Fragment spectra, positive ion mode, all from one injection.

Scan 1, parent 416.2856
strong (>30%): 86.097 89.060 [C4H9O2+] 133.086 [C6H13O3+] 371.228 [C16H35O9+]
medium (5-30%): 72.081 73.029 [C3H5O2+] 177.112 [C8H17O4+]
weak (<5%): 70.066 84.045 200.140 327.202 [C14H31O8+] 416.285 [precursor]
Result: Tentative composition C18H42NO9+. Estimated probability 0.84. Eluted at 1.8 min.

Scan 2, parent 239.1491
strong (>30%): 89.060 [C4H9O2+ (*CCOCCO)] 133.086 [C6H13O3+ (*CCOCCOCCO)]
medium (5-30%): 73.029 [C3H5O2+] 195.123 [C8H19O5+]
weak (<5%): 84.960
Result: [M+H]+ of C10H22O6, probably pentaethylene glycol, OCCOCCOCCOCCOCCO. Likely class: Organooxygen compounds. Estimated probability 0.86. Eluted at 1.7 min.
Chance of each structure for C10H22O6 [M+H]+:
  pentaethylene glycol, OCCOCCOCCOCCOCCO, p=86%
  other, p=14%

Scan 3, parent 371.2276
strong (>30%): 89.060 [C4H9O2+ (*CCOCCO)] 133.086 [C6H13O3+ (*CCOCCOCCO)]
medium (5-30%): 84.045 84.081 86.097 177.113 [C8H17O4+ (*CCOCCOCCOCCO)] 215.143 233.153
Result: [M+H]+ of C16H34O9, probably Octaethylene glycol, OCCOCCOCCOCCOCCOCCOCCOCCO. Estimated probability 0.70. Eluted at 1.8 min.
Chance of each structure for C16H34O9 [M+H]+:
  Octaethylene glycol, OCCOCCOCCOCCOCCOCCOCCOCCO, p=70%
  other, p=30%

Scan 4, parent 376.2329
strong (>30%): 376.233 [precursor]
medium (5-30%): 72.081 [C4H10N+] 95.085 [C7H11+] 236.149 [C10H22NO5+]
weak (<5%): 54.038 58.066 [C3H8N+] 66.914 86.097 [C5H12N+] 100.112 [C6H14N+] 136.880 144.102 [C7H14NO2+] 162.111 184.015
Result: Composition C18H34NO7+; not identified further. This scan alone may not settle the call. Estimated probability 0.91. Eluted at 1.7 min.

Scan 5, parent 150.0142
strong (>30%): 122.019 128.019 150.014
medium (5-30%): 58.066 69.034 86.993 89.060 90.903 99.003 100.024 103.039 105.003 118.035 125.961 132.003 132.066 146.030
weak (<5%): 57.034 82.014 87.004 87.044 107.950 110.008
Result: Precursor loses H2O to 132.003, CO to 122.019. Formula: undetermined. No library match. Eluted at 1.7 min.

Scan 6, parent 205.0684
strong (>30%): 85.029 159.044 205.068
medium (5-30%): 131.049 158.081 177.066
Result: Tentative composition C6H14NaO6+. This scan alone may not settle the call. Eluted at 1.7 min.

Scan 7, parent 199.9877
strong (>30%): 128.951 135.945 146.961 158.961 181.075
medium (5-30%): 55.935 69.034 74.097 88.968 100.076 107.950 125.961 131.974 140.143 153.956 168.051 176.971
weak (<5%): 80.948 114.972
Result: Likely inorganic or metal-containing ion. Estimated probability 0.80. Eluted at 1.8 min.

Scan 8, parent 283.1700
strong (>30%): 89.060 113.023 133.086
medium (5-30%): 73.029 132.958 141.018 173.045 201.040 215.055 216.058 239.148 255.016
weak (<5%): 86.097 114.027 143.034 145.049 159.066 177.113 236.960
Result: Fragments with one fitting formula: 89.060 C4H9O2+, 73.029 C3H5O2+. Formula: undetermined. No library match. Eluted at 1.7 min.

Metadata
Source given for the study: environmental samples
Instrument: Q Exactive
Preparation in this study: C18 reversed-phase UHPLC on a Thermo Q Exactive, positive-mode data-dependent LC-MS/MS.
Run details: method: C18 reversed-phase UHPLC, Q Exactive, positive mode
Project: EMP 500 Metabolomics
